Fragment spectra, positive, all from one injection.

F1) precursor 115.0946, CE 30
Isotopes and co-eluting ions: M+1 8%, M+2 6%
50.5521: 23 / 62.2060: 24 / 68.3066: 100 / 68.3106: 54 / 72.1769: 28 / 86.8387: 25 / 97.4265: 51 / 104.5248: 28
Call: Best ion formula, uncertain: C6H12NO+. What was isolated is the M+1 isotope of that ion. tR 12.6 min.

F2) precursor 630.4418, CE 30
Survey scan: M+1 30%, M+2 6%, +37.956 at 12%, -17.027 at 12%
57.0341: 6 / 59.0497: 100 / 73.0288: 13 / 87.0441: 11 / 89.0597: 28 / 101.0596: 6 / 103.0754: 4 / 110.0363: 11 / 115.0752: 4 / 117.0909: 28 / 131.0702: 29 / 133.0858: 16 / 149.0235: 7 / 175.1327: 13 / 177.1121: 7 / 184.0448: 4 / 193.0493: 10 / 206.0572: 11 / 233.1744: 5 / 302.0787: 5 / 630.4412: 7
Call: C30H64NO12+; most likely C30H60O12 as [M+NH4]+. No structure assigned. tR 12.6 min.
Peaks: 57.0341 = C3H5O+; 59.0497 = C3H7O+; 73.0288 = C3H5O2+; 87.0441 = C4H7O2+; 89.0597 = C4H9O2+; 101.0596 = C5H9O2+; 103.0754 = C5H11O2+; 110.0363 = C6H6O2+•; 115.0752 = C6H11O2+; 117.0909 = C6H13O2+; 131.0702 = C6H11O3+; 133.0858 = C6H13O3+; 149.0235 = C8H5O3+; 175.1327 = C9H19O3+; 177.1121 = C8H17O4+; 184.0448 = C4H10NO7+; 193.0493 = C10H9O4+; 206.0572 = C11H10O4+•; 233.1744 = C12H25O4+; 630.4412 = C30H64NO12+ (precursor)

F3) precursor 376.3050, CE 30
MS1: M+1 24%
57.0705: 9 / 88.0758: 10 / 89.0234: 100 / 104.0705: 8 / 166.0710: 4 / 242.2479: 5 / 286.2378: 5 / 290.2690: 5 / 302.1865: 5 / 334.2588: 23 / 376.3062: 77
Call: Best ion formula, uncertain: C20H42NO5+. Another ion of the same compound would help confirm this. tR 12.7 min.
Peaks: 57.0705 = C4H9+; 88.0758 = C4H10NO+; 89.0234 = C3H5O3+; 104.0705 = C4H10NO2+; 166.0710 = C5H12NO5+; 242.2479 = C15H32NO+ (loss of C5H10O4); 286.2378 = C16H32NO3+ (loss of C4H10O2); 290.2690 = C16H36NO3+ (loss of C4H6O2); 334.2588 = C17H36NO5+ (loss of C3H6); 376.3062 = C20H42NO5+ (precursor)

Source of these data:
MS platform: Thermo Scientific Q Exactive Plus
